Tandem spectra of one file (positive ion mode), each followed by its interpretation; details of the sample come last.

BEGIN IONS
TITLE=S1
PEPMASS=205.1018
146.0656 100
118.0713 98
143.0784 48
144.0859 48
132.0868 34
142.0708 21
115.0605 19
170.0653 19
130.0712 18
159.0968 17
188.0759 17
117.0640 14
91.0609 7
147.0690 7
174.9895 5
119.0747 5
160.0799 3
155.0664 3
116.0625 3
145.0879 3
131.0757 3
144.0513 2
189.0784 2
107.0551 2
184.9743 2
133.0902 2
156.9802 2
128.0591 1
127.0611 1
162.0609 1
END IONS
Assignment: Neutral losses: NH3 to 188.0759, H2O + NH3 to 170.0653, CH2O2 to 159.0968. Formula: undetermined. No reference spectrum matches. Retention time: 89 s.

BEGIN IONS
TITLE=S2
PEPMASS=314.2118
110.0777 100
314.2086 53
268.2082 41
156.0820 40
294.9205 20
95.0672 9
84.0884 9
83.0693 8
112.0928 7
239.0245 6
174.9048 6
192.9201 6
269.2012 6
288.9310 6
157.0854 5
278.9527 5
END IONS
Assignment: Neutral losses: CH2O2 to 268.2082. Ion formula probably C15H28N3O4+. A better scan would help confirm this. Retention time: 130 s.

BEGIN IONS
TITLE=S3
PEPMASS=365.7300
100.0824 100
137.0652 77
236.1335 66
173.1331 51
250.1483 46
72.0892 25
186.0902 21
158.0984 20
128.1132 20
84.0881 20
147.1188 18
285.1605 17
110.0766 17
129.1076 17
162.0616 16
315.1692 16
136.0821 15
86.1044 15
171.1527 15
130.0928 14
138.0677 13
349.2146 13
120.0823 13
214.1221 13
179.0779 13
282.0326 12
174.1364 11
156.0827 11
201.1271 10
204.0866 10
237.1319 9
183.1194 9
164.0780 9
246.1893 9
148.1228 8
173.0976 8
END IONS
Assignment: By mass alone: 158.0984 C11H12N+, 156.0827 C11H10N+, 120.0823 C8H10N+. Formula: undetermined. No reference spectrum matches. Retention time: 168 s.

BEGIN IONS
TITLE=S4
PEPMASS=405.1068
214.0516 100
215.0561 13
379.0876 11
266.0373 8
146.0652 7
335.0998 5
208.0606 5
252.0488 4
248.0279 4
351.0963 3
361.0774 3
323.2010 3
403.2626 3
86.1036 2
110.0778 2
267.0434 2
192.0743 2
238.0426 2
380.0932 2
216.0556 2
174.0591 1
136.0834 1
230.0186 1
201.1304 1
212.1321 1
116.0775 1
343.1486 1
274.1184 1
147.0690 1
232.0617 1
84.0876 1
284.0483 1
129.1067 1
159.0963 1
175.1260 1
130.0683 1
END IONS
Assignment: Assigned ions: 335.0998 C17H16N2NaO4+, 252.0488 C9H11NNaO6+, 214.0516 C12H8NO3+. Ion formula probably C20H18N2NaO6+. (p = 0.52). Retention time: 185 s.

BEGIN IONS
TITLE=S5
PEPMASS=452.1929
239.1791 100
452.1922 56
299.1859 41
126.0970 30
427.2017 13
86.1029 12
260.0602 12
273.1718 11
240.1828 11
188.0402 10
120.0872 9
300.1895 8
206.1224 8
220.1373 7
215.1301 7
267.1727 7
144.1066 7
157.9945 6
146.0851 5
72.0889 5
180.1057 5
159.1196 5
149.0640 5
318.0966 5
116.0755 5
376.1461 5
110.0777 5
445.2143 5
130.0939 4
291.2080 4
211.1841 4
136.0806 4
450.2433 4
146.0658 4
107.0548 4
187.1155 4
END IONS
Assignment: Formula: undetermined. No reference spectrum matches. Retention time: 211 s.

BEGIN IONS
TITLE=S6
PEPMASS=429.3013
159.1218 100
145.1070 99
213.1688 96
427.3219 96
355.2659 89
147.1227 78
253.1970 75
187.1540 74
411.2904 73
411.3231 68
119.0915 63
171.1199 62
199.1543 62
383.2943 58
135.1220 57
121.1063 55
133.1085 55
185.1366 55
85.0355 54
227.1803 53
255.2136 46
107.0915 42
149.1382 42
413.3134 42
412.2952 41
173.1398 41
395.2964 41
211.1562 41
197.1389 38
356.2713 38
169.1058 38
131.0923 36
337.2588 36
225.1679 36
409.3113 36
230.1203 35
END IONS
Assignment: Neutral losses: H2O to 411.2904, CH2O2 to 383.2943. Main product ions: 411.2904 C27H39O3+, 355.2659 C24H35O2+, 253.1970 C19H25+. The ion is C27H41O4+. Some main peaks are unassigned, so the spectrum may be mixed. Retention time: 342 s.

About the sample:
Organism: Mus musculus
Instrument: impact
Preparation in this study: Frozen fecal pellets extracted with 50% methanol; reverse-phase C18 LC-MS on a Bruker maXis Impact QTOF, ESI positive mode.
Treatment: Trypanosoma cruzi infection (CL+Luc)
Material: feces
Latitude and longitude as deposited: 32.84 N, 117.26 W
Extract: 50% methanol
Health: Chagas disease (infected)
Infection phase: post
Time: day 7 post-infection
Method: LC-MS C18 positive ESI, maXis Impact
MassIVE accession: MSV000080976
